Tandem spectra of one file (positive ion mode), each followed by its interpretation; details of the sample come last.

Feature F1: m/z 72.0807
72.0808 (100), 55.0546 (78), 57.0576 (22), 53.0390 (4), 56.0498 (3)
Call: Composition C4H10N+; not identified further. RT 163 s.
Assigned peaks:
- 55.0546 C4H7+
- 56.0498 C3H6N+
- 72.0808 C4H10N+ precursor

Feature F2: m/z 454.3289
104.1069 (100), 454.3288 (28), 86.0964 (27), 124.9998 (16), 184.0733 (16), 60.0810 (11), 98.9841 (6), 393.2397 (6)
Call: Likely the lipid LPC O-14:0 (C22H48NO6P, [M+H]+). RT 171 s.
Assigned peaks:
- 60.0810 C3H10N+
- 86.0964 C5H12N+
- 98.9841 H4O4P+
- 104.1069 C5H14NO+
- 124.9998 C2H6O4P+
- 184.0733 C5H15NO4P+
- 454.3288 C22H49NO6P+ precursor

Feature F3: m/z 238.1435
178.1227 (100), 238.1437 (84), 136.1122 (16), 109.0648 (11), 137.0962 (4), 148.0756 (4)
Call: Ion C13H20NO3+, likely [M+H]+ of C13H19NO3; structure open. RT 164 s.
Assigned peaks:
- 109.0648 C7H9O+
- 136.1122 C9H14N+
- 137.0962 C9H13O+
- 148.0756 C9H10NO+
- 178.1227 C11H16NO+
- 238.1437 C13H20NO3+ precursor

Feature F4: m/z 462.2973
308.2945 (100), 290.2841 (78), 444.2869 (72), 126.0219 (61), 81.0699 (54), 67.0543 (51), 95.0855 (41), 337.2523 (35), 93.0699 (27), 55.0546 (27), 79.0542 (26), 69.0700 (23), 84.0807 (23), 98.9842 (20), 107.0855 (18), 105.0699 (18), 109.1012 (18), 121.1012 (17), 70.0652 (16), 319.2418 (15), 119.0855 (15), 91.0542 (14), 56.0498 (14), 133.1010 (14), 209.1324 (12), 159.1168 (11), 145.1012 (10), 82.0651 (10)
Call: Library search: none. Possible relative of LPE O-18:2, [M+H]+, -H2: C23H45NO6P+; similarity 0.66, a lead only. Tentative formulas, best first: C23H45NO6P+ 0.82; C25H40N3O5+ 0.12. Top candidate: [M+H]+ of C23H44NO6P. Under C23H45NO6P+: fragment formulas: 444.2869 C23H43NO5P+, 308.2945 C20H38NO+, 290.2841 C20H36N+, 209.1324 C16H17+, 159.1168 C12H15+, 145.1012 C11H13+, 133.1010 C10H13+, 121.1012 C9H13+, 119.0855 C9H11+, 109.1012 C8H13+, 107.0855 C8H11+, 105.0699 C8H9+, 98.9842 H4O4P+, 95.0855 C7H11+, 93.0699 C7H9+, 91.0542 C7H7+, 84.0807 C5H10N+, 82.0651 C5H8N+, 81.0699 C6H9+, 79.0542 C6H7+, 70.0652 C4H8N+, 69.0700 C5H9+, 67.0543 C5H7+, 56.0498 C3H6N+, 55.0546 C4H7+. Losses from the precursor: H2O to 444.2869. RT 176 s.

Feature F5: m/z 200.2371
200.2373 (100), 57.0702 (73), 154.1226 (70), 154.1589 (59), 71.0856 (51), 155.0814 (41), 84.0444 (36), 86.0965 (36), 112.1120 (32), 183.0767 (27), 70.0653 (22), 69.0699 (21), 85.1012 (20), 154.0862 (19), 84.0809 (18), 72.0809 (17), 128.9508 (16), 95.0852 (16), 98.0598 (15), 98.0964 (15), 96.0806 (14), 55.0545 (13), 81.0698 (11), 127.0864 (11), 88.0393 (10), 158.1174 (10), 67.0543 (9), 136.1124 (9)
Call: Composition C13H30N+; not identified further. RT 166 s.

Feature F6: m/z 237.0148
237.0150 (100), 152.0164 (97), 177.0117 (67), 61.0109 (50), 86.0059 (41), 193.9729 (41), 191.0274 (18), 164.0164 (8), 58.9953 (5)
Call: Tentatively 2-(4,5-dihydro-1,3-thiazol-2-yl)-1,3-benzothiazol-6-ol, Oc1ccc2nc(C3=NCCS3)sc2c1 (C10H8N2OS2, [M+H]+). Class: Benzothiazoles. RT 170 s.
Assigned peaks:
- 58.9953 C2H3S+
- 61.0109 C2H5S+
- 86.0059 C3H4NS+
- 152.0164 C7H6NOS+
- 164.0164 C8H6NOS+
- 177.0117 C8H5N2OS+
- 191.0274 C9H7N2OS+
- 237.0150 C10H9N2OS2+ precursor
Chance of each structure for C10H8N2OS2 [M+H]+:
- 2-(4,5-dihydro-1,3-thiazol-2-yl)-1,3-benzothiazol-6-ol, Oc1ccc2nc(C3=NCCS3)sc2c1 (0.55)
- 2-(4,5-dihydro-1,3-thiazol-2-yl)-1,3-benzothiazol-4-ol, Oc1cccc2sc(C3=NCCS3)nc12 (0.07)
- other (0.38)

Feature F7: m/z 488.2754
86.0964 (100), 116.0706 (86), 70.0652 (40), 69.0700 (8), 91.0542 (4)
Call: Best ion formula, uncertain: C26H38N3O6+. Class: Carboxylic acids and derivatives. RT 167 s.
Assigned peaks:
- 69.0700 C5H9+
- 70.0652 C4H8N+
- 86.0964 C5H12N+
- 91.0542 C7H7+
- 116.0706 C5H10NO2+

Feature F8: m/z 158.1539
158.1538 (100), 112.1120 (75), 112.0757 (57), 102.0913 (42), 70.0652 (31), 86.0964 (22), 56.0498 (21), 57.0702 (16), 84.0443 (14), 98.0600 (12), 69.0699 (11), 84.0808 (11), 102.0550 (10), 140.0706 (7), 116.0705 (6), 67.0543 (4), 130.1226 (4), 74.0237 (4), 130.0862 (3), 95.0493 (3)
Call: Ion C9H20NO+, likely [M+H]+ of C9H19NO; structure open. RT 165 s.
Assigned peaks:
- 56.0498 C3H6N+
- 57.0702 C4H9+
- 67.0543 C5H7+
- 69.0699 C5H9+
- 70.0652 C4H8N+
- 84.0808 C5H10N+
- 86.0964 C5H12N+
- 102.0913 C5H12NO+
- 112.1120 C7H14N+
- 130.1226 C7H16NO+
- 158.1538 C9H20NO+ precursor

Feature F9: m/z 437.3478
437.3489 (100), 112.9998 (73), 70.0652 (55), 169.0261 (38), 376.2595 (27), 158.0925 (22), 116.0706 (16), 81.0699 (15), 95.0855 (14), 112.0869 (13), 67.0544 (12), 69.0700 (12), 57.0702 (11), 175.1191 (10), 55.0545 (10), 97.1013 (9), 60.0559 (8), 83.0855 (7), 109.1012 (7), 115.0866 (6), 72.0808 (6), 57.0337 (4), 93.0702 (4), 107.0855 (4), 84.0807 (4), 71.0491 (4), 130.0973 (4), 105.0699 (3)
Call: Tentatively the lipid FA 18:2 amide of arginine (C24H44N4O3, [M+H]+). RT 170 s.
Assigned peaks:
- 55.0545 C4H7+
- 57.0337 C3H5O+
- 57.0702 C4H9+
- 67.0544 C5H7+
- 69.0700 C5H9+
- 70.0652 C4H8N+
- 71.0491 C4H7O+
- 72.0808 C4H10N+
- 81.0699 C6H9+
- 83.0855 C6H11+
- 84.0807 C5H10N+
- 93.0702 C7H9+
- 95.0855 C7H11+
- 97.1013 C7H13+
- 105.0699 C8H9+
- 107.0855 C8H11+
- 109.1012 C8H13+
- 112.0869 C5H10N3+
- 115.0866 C5H11N2O+
- 116.0706 C5H10NO2+
- 130.0973 C5H12N3O+
- 158.0925 C6H12N3O2+
- 175.1191 C6H15N4O2+
- 437.3489 C24H45N4O3+ precursor

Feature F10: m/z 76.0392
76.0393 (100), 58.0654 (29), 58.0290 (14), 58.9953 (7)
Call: Ion C2H6NO2+, likely [M+H]+ of C2H5NO2; structure open. RT 173 s.

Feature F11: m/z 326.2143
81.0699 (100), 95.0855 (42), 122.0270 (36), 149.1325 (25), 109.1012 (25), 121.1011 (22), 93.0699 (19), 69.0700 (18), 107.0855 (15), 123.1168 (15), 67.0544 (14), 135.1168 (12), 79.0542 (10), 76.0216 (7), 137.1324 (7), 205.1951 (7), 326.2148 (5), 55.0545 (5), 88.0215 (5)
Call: Likely S-farnesylcysteine, CC(C)=CCCC(C)=CCCC(C)=CCSCC(N)C(=O)O (C18H31NO2S, [M+H]+). Class: Prenol lipids. RT 165 s.
Assigned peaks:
- 55.0545 C4H7+ (*C=C(C)C)
- 67.0544 C5H7+
- 69.0700 C5H9+ (*CC=C(C)C)
- 76.0216 C2H6NS+
- 79.0542 C6H7+
- 81.0699 C6H9+
- 88.0215 C3H6NS+
- 93.0699 C7H9+
- 95.0855 C7H11+
- 107.0855 C8H11+
- 109.1012 C8H13+
- 121.1011 C9H13+
- 122.0270 C3H8NO2S+
- 123.1168 C9H15+ (*C=C(C)CCC=C(C)C)
- 135.1168 C10H15+
- 137.1324 C10H17+ (*CC=C(C)CCC=C(C)C)
- 149.1325 C11H17+
- 205.1951 C15H25+ (*CC=C(C)CCC=C(C)CCC=C(C)C)
- 326.2148 C18H32NO2S+ precursor
Chance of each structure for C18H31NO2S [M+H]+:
- S-farnesylcysteine, CC(C)=CCCC(C)=CCCC(C)=CCSCC(N)C(=O)O (0.70)
- CC(C)=CCCC(C)=CCCC(C)=CCNC(CS)C(=O)O (0.08)
- other (0.22)

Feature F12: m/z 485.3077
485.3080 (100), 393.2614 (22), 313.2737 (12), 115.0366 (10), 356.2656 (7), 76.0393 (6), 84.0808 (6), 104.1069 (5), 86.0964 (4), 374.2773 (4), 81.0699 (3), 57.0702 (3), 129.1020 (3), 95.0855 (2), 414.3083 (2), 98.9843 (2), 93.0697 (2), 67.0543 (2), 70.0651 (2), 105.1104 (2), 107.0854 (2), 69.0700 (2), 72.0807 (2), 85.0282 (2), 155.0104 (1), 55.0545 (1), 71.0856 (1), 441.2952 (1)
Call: Best ion formula, uncertain: C22H41N6O6+. This spectrum alone may not be enough to confirm it. RT 165 s.
Assigned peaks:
- 55.0545 C4H7+
- 57.0702 C4H9+
- 67.0543 C5H7+
- 69.0700 C5H9+
- 70.0651 C4H8N+
- 71.0856 C5H11+
- 72.0807 C4H10N+
- 76.0393 C2H6NO2+
- 81.0699 C6H9+
- 84.0808 C5H10N+
- 85.0282 C4H5O2+
- 86.0964 C5H12N+
- 93.0697 C7H9+
- 95.0855 C7H11+
- 104.1069 C5H14NO+
- 107.0854 C8H11+
- 129.1020 C6H13N2O+
- 356.2656 C17H34N5O3+
- 393.2614 C19H33N6O3+
- 414.3083 C20H40N5O4+
- 485.3080 C22H41N6O6+ precursor

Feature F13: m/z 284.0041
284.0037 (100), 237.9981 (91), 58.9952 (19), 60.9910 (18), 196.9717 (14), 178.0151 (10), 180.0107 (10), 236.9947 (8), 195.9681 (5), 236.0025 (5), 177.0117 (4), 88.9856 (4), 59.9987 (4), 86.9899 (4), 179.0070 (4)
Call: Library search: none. Tentative formulas, best first: C11H10NO4S2+ 0.36. Losses from the precursor: CH2O2 to 237.9981. RT 169 s.

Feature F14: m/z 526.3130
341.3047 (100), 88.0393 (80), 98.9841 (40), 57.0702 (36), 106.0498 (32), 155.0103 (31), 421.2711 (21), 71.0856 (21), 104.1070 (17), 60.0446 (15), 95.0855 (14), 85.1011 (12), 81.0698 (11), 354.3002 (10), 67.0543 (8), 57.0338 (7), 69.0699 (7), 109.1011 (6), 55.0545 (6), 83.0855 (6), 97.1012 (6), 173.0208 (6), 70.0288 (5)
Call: Tentatively the lipid LPS 18:0 (C24H48NO9P, [M+H]+). RT 178 s.
Assigned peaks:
- 55.0545 C4H7+
- 57.0338 C3H5O+
- 57.0702 C4H9+
- 60.0446 C2H6NO+
- 67.0543 C5H7+
- 69.0699 C5H9+
- 70.0288 C3H4NO+
- 71.0856 C5H11+
- 81.0698 C6H9+
- 83.0855 C6H11+
- 85.1011 C6H13+
- 88.0393 C3H6NO2+
- 95.0855 C7H11+
- 97.1012 C7H13+
- 98.9841 H4O4P+
- 104.1070 C5H14NO+
- 106.0498 C3H8NO3+
- 109.1011 C8H13+
- 155.0103 C3H8O5P+
- 173.0208 C3H10O6P+
- 341.3047 C21H41O3+
- 354.3002 C21H40NO3+
- 421.2711 C21H42O6P+

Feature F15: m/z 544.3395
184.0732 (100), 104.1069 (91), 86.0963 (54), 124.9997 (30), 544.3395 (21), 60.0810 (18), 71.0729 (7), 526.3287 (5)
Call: Best ion formula, uncertain: C26H52NNaO7P+. Class: Glycerophospholipids. Another ion of the same compound would help confirm this. RT 174 s.
Assigned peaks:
- 60.0810 C3H10N+
- 86.0963 C5H12N+
- 104.1069 C5H14NO+
- 526.3287 C26H50NNaO6P+
- 544.3395 C26H52NNaO7P+ precursor

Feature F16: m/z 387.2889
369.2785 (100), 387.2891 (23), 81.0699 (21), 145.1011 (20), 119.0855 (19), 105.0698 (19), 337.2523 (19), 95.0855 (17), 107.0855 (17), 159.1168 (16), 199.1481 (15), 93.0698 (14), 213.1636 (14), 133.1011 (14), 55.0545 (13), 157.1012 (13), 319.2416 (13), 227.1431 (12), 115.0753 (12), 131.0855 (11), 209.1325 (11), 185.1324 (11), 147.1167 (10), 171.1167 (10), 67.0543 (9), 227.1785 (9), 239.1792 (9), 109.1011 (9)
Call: [M+H-2H2O]+ of C25H42O5; probably COC(=O)CCC(C)C1CCC2C3C(O)C(O)C4CC(O)CCC4(C)C3CCC12C or a near isomer. RT 171 s.
Assigned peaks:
- 55.0545 C4H7+
- 67.0543 C5H7+
- 81.0699 C6H9+
- 93.0698 C7H9+
- 95.0855 C7H11+
- 105.0698 C8H9+
- 107.0855 C8H11+
- 109.1011 C8H13+
- 115.0753 C6H11O2+
- 119.0855 C9H11+
- 131.0855 C10H11+
- 133.1011 C10H13+
- 145.1011 C11H13+
- 147.1167 C11H15+
- 157.1012 C12H13+
- 159.1168 C12H15+
- 171.1167 C13H15+
- 185.1324 C14H17+
- 199.1481 C15H19+
- 209.1325 C16H17+
- 213.1636 C16H21+
- 227.1431 C16H19O+
- 227.1785 C17H23+
- 239.1792 C18H23+
- 319.2416 C24H31+
- 337.2523 C24H33O+
- 369.2785 C25H37O2+
- 387.2891 C25H39O3+ precursor
Chance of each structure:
- COC(=O)CCC(C)C1CCC2C3C(O)C(O)C4CC(O)CCC4(C)C3CCC12C as [M+H-2H2O]+ (0.22)
- COC(=O)CCC(C)C1CCC2C3C(O)CC4(O)CC(O)CCC4(C)C3CCC12C as [M+H-2H2O]+ (0.08)
- COC(=O)CCC(C)C1CCC2C3CC(=O)C4CC(O)CCC4(C)C3CCC12C as [M+H-H2O]+ (0.04)
- other (0.66)

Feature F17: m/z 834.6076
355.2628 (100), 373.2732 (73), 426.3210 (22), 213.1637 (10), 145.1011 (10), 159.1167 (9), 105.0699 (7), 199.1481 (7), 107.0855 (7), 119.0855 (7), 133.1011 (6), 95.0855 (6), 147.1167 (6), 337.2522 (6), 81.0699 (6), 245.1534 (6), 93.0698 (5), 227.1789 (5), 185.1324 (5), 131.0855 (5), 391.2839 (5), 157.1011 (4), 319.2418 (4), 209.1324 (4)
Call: Tentatively cholic acid, CC(CCC(=O)O)C1CCC2C3C(O)CC4CC(O)CCC4(C)C3CC(O)C12C (C24H40O5, [2M+NH4]+). Class: Steroids and steroid derivatives. Another ion of the same compound would help confirm this. RT 163 s.
Assigned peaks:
- 81.0699 C6H9+
- 93.0698 C7H9+
- 95.0855 C7H11+
- 105.0699 C8H9+
- 107.0855 C8H11+
- 119.0855 C9H11+
- 131.0855 C10H11+
- 133.1011 C10H13+
- 145.1011 C11H13+
- 147.1167 C11H15+
- 157.1011 C12H13+
- 159.1167 C12H15+
- 185.1324 C14H17+
- 199.1481 C15H19+
- 209.1324 C16H17+
- 213.1637 C16H21+
- 227.1789 C17H23+
- 245.1534 C16H21O2+
- 319.2418 C24H31+
- 337.2522 C24H33O+
- 355.2628 C24H35O2+
- 373.2732 C24H37O3+
- 391.2839 C24H39O4+
- 426.3210 C24H44NO5+

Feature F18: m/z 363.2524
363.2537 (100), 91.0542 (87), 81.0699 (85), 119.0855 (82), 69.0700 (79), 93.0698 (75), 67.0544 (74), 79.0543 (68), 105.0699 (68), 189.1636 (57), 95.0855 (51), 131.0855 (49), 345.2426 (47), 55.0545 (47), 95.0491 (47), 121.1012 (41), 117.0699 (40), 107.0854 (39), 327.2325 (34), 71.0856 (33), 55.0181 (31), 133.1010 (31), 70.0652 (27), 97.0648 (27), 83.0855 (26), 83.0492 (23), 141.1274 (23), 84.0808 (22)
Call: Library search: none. Formula: undetermined. Losses from the precursor: H2O to 345.2426, 2 H2O to 327.2325. Small ions: 141.1274 C9H17O+, 133.1010 C10H13+, 131.0855 C10H11+, 121.1012 C9H13+, 119.0855 C9H11+, 117.0699 C9H9+, 107.0854 C8H11+, 105.0699 C8H9+, 97.0648 C6H9O+, 95.0855 C7H11+, 95.0491 C6H7O+, 93.0698 C7H9+, 91.0542 C7H7+, 84.0808 C5H10N+, 83.0855 C6H11+, 83.0492 C5H7O+, 81.0699 C6H9+, 79.0543 C6H7+, 71.0856 C5H11+, 70.0652 C4H8N+, 69.0700 C5H9+, 67.0544 C5H7+, 55.0545 C4H7+, 55.0181 C3H3O+. Possible markers: 91.0542 (benzyl or tropylium), 84.0808 (lysine or pipecolate immonium), 70.0652 (proline immonium). RT 160 s.

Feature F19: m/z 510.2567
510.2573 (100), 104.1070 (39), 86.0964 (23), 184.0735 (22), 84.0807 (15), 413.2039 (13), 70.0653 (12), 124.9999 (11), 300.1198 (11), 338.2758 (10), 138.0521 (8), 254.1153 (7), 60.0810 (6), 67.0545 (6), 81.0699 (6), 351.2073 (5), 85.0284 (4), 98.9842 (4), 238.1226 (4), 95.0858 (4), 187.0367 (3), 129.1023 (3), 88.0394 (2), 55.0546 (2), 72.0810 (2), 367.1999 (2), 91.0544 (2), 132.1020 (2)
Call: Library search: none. Tentative formulas, best first: C21H41N3O9P+ 0.14; C26H37N3NaO6+ 0.09. Small ions: 132.1020 C6H14NO2+, 129.1023 C6H13N2O+, 104.1070 C5H14NO+, 95.0858 C7H11+, 91.0544 C7H7+, 88.0394 C3H6NO2+, 86.0964 C5H12N+, 85.0284 C4H5O2+, 84.0807 C5H10N+, 81.0699 C6H9+, 72.0810 C4H10N+, 70.0653 C4H8N+, 67.0545 C5H7+, 60.0810 C3H10N+, 55.0546 C4H7+. Possible markers: 104.1070 (choline), 84.0807 (lysine or pipecolate immonium), 70.0653 (proline immonium). RT 168 s.

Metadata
Source: Mus musculus
Instrument: Q Exactive
Run details: time: 12 days post infection; material: small intestine tissue; treatment: Trypanosoma cruzi infection; method: C8 reverse phase, positive mode, Q Exactive ddMS2; distance from anus: 25 cm; health: Chagas disease; setting: jejunum
Study: Mice GIMap Small-Intestine Positive
